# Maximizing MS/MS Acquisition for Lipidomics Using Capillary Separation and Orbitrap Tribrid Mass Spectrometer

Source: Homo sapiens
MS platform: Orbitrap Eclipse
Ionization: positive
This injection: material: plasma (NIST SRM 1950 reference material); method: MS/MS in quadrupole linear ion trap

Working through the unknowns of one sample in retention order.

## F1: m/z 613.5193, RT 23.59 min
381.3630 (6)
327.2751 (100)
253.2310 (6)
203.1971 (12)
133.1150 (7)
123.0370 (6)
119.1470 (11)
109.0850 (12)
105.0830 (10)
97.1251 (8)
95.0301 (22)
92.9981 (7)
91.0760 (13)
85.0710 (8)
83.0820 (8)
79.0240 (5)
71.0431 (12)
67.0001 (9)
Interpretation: Tentative composition C40H69O4+. Some main peaks are unassigned, so the spectrum may be mixed.

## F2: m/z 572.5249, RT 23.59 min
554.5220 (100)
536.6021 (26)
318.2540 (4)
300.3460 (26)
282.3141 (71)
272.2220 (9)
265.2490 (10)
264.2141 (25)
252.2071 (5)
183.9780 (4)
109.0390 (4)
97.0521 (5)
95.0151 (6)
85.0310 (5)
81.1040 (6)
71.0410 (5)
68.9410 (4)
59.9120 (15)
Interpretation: Tentative composition C34H70NO5+.

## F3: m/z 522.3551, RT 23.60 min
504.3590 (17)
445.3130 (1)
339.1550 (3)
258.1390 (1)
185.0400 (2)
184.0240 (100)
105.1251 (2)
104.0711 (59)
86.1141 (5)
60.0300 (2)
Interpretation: Tentative composition C26H53NO7P+. This scan alone may not settle the call.

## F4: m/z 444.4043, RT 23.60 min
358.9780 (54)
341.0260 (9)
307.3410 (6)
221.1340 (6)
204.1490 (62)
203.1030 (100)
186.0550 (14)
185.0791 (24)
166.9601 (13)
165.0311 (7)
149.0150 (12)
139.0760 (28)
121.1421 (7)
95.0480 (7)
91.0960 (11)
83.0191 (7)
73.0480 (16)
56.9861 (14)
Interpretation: The ion is C26H54NO4+. This scan alone may not settle the call. Some main peaks are unassigned, so the spectrum may be mixed.

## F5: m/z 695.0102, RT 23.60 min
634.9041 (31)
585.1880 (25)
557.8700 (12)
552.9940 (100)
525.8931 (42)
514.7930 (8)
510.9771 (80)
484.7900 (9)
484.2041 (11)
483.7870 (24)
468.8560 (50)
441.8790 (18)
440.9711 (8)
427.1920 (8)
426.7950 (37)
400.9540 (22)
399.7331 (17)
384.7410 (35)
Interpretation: Likely inorganic or metal-containing ion. (p = 0.65)

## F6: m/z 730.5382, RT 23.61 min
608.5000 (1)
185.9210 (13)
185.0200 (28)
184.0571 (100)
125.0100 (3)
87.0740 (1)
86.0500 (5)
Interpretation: Tentative composition C40H77NO8P+.

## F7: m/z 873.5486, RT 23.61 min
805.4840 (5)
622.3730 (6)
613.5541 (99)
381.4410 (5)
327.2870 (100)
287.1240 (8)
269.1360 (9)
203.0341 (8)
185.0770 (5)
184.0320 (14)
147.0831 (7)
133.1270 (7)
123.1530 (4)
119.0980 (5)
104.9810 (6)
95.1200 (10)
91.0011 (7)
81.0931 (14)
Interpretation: Tentative composition C46H82O13P+.

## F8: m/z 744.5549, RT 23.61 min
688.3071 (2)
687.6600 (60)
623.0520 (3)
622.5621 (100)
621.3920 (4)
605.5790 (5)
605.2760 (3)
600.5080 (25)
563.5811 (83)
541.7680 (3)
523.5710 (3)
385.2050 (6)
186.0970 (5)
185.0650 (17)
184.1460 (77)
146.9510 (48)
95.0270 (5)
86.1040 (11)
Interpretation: The ion is C41H79NO8P+. This scan alone may not settle the call.

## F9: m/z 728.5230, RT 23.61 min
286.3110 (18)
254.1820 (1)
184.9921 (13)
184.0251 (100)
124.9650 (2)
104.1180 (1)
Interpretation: Tentative composition C40H75NO8P+. This scan alone may not settle the call.

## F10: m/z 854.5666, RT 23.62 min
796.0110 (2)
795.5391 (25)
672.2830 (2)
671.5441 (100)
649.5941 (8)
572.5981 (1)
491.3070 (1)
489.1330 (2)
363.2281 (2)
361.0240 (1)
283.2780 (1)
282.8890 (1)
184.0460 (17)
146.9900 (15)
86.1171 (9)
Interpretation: The ion is C48H82NNaO8P+. This scan alone may not settle the call.

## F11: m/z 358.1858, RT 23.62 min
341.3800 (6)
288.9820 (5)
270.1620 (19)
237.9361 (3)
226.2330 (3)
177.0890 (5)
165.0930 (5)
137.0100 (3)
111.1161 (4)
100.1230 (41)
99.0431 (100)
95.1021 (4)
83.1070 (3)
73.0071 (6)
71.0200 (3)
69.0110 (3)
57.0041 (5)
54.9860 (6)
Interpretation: Tentative composition C17H28NO7+. (p = 0.79).
Structure candidates for C17H24O7 [M+NH4]+, most likely first: CC(=O)OC1C=C(CO)C(=O)C(OC(=O)C(C)=CCO)C1C(C)C (10%); none of these (90%)
Peaks: 99.0431: C5H7O2+

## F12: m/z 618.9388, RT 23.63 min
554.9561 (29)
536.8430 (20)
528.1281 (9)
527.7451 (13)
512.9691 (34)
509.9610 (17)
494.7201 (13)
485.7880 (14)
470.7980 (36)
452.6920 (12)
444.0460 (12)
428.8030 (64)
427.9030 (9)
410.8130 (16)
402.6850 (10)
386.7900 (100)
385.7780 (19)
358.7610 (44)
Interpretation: Likely inorganic or metal-containing ion. (p = 0.65)

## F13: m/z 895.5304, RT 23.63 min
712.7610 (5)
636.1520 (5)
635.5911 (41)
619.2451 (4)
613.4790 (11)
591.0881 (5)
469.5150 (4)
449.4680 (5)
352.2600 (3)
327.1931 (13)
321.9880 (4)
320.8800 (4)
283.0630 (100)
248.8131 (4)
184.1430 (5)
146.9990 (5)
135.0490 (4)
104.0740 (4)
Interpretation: A weak lead: PI 37:4, C46H81O13P, [M+Na]+. This ion alone may not settle the call. (p = 0.69)

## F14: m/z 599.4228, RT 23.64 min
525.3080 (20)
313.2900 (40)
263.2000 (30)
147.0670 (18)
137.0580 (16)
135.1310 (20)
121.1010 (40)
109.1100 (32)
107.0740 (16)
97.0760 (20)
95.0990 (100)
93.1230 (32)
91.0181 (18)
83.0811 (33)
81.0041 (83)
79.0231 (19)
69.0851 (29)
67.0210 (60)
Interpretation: Not annotated.

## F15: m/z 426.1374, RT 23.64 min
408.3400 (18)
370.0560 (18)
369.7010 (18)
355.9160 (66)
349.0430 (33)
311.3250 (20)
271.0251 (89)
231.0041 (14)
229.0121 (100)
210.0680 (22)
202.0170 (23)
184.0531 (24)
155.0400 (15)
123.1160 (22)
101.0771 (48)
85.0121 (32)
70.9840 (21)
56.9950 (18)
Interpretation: No annotation.

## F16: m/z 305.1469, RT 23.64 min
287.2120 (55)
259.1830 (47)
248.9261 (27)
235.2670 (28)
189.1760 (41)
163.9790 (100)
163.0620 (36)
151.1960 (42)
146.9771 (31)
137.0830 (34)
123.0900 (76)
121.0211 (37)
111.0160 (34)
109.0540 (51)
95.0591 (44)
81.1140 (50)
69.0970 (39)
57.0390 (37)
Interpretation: Tentative composition C14H22N2NaO4+. This ion alone may not settle the call. Some main peaks are unassigned, so the spectrum may be mixed.

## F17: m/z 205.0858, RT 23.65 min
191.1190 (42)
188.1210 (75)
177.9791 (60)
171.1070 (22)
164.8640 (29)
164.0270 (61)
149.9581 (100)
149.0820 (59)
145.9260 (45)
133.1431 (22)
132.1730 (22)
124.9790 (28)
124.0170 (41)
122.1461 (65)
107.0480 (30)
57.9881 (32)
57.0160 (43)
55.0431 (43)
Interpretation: No confident match or formula.

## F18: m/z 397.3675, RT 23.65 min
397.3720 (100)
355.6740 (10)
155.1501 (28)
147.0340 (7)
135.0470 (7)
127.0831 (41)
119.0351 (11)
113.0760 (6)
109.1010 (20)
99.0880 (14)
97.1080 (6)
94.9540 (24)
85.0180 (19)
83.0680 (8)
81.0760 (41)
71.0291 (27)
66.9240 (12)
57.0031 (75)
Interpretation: Not annotated.

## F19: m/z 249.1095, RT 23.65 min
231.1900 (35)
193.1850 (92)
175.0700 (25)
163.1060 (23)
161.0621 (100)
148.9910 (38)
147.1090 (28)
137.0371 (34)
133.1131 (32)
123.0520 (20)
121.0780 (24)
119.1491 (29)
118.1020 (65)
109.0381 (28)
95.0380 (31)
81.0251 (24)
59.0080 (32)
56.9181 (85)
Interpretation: The ion is C12H18NaO4+. This ion alone may not settle the call. Some main peaks are unassigned, so the spectrum may be mixed.

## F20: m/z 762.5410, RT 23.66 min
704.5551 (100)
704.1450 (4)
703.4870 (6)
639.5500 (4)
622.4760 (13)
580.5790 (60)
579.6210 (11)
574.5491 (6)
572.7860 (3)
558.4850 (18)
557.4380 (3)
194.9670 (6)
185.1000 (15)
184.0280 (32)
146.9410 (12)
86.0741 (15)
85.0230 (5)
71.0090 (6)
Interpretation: The ion is C42H78NNaO7P+. This scan alone may not settle the call.

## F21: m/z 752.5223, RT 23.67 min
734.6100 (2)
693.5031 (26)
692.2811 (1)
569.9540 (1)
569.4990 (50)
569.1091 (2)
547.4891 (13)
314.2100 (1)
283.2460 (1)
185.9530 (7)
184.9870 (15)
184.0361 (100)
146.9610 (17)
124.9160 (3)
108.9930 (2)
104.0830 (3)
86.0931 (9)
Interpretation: Tentative composition C40H76NNaO8P+. This ion alone may not settle the call. (p = 0.57).
Peaks: 184.9870: C6H4NO4P+•

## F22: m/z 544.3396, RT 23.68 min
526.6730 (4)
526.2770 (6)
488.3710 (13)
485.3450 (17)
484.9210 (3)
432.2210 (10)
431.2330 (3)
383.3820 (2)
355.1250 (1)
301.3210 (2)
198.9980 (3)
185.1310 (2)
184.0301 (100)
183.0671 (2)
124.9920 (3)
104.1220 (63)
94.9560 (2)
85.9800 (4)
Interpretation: Tentative composition C28H51NO7P+.

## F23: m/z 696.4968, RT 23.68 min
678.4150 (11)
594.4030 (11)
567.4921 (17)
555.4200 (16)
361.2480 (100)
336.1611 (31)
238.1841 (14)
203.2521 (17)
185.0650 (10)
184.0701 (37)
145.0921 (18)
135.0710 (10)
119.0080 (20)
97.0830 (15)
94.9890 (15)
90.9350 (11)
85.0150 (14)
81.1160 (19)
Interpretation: Tentative composition C39H71NO7P+.

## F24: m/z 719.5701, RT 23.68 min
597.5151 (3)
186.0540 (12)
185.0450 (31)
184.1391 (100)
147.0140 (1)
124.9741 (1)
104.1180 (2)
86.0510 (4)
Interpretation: Tentative composition C39H80N2O7P+. This scan alone may not settle the call.

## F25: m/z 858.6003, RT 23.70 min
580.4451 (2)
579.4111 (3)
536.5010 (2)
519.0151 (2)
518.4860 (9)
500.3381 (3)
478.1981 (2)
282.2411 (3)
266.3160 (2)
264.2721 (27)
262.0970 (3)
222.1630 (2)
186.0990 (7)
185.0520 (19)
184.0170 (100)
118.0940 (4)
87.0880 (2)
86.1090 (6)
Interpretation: Tentative composition C50H85NO8P+.
